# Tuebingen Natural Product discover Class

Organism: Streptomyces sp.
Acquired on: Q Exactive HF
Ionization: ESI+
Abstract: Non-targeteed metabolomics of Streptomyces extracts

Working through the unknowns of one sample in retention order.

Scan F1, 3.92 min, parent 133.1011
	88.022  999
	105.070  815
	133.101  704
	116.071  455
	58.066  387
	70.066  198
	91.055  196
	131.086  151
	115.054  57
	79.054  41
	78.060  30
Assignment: Mass differences fit C2H4 to 105.070, C3H6 to 91.055. By mass alone: 131.086 C10H11+, 105.070 C8H9+, 91.055 C7H7+. Commonly read as 91.055 (benzyl or tropylium), though other structures fit.

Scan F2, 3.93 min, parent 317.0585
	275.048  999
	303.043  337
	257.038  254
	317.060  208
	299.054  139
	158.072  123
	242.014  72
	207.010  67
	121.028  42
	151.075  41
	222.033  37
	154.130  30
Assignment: Mass differences fit C2H2O to 275.048, C2H4O2 to 257.038. Formula candidates: C15H13N2O4S+, score 0.72. If right, neutral C15H12N2O4S, [M+H]+. Under C15H13N2O4S+: assigned ions: 303.043 C14H11N2O4S+, 275.048 C13H11N2O3S+, 257.038 C13H9N2O2S+, 121.028 C7H5O2+.

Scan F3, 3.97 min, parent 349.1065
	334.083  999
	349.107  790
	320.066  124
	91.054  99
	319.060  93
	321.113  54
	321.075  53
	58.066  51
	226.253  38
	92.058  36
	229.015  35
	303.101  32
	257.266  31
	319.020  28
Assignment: Composition C21H17O5+; not identified further.

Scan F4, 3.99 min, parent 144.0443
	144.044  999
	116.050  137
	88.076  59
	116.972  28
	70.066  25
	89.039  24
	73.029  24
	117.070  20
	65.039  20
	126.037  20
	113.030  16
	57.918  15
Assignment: Composition C9H6NO+; not identified further.

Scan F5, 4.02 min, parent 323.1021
	263.081  999 "C16H11N2O2+ loss of C2H4O2"
	309.086  412 "C17H13N2O4+ loss of CH2"
	281.091  395 "C16H13N2O3+ loss of C2H2O"
	323.102  138 "C18H15N2O4+ (precursor)"
	206.084  57
	235.086  31
Assignment: Tentatively COC(=O)c1cc2c([nH]c3ccccc32)c(-c2ccc(CO)o2)n1 (C18H14N2O4, [M+H]+). Confidence 0.64.
Possible structures for C18H14N2O4 [M+H]+ (probability): 0.64 COC(=O)c1cc2c([nH]c3ccccc32)c(-c2ccc(CO)o2)n1; 0.36 not listed

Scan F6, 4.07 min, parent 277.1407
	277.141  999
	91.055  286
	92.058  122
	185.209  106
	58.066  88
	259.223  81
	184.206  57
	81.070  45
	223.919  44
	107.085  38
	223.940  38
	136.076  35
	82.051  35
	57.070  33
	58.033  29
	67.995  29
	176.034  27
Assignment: Best ion formula, uncertain: C14H22NaO4+. This scan alone may not settle the call.

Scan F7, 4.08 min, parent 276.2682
	91.055  999 "C7H7+"
	276.268  954 "C19H34N+ (precursor)"
	184.206  435 "C12H26N+ loss of C7H8"
	58.066  314 "C3H8N+"
	258.221  109
Assignment: [M]+ of C19H34N; probably Benzyl-dimethyl-decylammonium, CCCCCCCCCC[N+](C)(C)Cc1ccccc1 or a near isomer. Likely class: Benzene and substituted derivatives. Confidence 0.76.
Possible structures for C19H34N [M]+ (probability): 0.76 Benzyl-dimethyl-decylammonium, CCCCCCCCCC[N+](C)(C)Cc1ccccc1; 0.24 not listed

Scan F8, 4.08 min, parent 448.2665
	244.079  999 "C8H15NNaO6+"
	448.267  826 "C23H39NNaO6+ (precursor)"
	226.068  213 "C8H13NNaO5+"
	143.031  47 "C4H8NaO4+"
	74.097  46 "C4H12N+"
	195.070  33
Assignment: Likely formula C23H39NO6 ([M+Na]+, ion C23H39NNaO6+). Confidence 0.73.
Possible structures for C23H39NO6 [M+Na]+ (probability): 0.12 Brasilane A, CC(=O)NC1C(OCC(C)=C2CC(C)(C)CC3C(C)CCC23)OC(CO)C(O)C1O; 0.09 Trichaspside A, CC(=O)NC1C(OC2(C)C=CC(C(C)CCC=C(C)C)CC2)OC(CO)C(O)C1O; 0.07 CC(=O)NC1C(OC23CCC4CC2C(C)CCC3(C)C4(C)C)OC(CO)C(O)C1O (in silico); 0.72 not listed
